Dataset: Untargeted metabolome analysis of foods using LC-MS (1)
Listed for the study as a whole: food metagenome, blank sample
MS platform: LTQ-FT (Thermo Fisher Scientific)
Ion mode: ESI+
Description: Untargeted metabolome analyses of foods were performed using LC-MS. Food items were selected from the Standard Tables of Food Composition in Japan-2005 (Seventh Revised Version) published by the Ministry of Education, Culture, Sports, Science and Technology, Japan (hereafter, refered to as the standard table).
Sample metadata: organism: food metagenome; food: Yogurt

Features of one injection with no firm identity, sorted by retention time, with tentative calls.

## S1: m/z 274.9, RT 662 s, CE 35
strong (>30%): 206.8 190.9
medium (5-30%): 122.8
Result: Likely inorganic or metal-containing ion. A better scan would help confirm this.

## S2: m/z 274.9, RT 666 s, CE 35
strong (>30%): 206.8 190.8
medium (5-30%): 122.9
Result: Likely inorganic or metal-containing ion.

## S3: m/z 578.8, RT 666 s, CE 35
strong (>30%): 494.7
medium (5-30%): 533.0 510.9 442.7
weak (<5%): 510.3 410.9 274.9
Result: Likely inorganic or metal-containing ion.

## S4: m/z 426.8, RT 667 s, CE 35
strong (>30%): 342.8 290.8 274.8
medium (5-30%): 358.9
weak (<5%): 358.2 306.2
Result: Likely inorganic or metal-containing ion.

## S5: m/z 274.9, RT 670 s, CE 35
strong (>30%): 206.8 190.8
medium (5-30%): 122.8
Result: Likely inorganic or metal-containing ion.

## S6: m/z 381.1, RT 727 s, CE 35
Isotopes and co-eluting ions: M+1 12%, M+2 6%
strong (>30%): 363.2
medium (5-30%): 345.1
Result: Likely inorganic or metal-containing ion. A better scan would help confirm this.

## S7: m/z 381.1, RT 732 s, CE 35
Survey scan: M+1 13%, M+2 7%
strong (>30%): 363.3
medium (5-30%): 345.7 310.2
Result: Likely inorganic or metal-containing ion. A better scan would help confirm this.

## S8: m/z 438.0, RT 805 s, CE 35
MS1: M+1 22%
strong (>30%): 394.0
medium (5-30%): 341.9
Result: Likely inorganic or metal-containing ion.

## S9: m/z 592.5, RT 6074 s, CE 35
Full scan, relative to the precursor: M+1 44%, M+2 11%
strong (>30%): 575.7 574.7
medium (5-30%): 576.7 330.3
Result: Likely inorganic or metal-containing ion.

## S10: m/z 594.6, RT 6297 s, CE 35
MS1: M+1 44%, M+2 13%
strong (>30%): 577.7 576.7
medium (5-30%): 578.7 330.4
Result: Likely inorganic or metal-containing ion. A better scan would help confirm this.

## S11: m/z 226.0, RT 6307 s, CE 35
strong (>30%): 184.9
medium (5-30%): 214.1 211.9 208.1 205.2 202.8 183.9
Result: Likely inorganic or metal-containing ion.

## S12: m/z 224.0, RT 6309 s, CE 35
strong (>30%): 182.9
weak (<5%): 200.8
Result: Likely inorganic or metal-containing ion.

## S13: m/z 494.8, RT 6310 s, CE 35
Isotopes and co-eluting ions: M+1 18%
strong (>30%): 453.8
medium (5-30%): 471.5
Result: Likely inorganic or metal-containing ion.

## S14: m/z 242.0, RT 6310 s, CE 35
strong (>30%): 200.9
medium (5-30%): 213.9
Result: Likely inorganic or metal-containing ion.

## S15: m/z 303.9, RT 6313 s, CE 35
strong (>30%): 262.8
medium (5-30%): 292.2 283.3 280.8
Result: Likely inorganic or metal-containing ion.

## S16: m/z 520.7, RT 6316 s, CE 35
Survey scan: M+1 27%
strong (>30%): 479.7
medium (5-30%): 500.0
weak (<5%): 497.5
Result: Likely inorganic or metal-containing ion.

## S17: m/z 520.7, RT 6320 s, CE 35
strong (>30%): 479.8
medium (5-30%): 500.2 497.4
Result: Likely inorganic or metal-containing ion.

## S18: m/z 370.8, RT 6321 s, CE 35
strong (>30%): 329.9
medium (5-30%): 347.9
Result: Likely inorganic or metal-containing ion.

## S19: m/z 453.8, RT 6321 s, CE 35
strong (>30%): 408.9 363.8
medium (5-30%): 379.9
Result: Likely inorganic or metal-containing ion. A better scan would help confirm this.
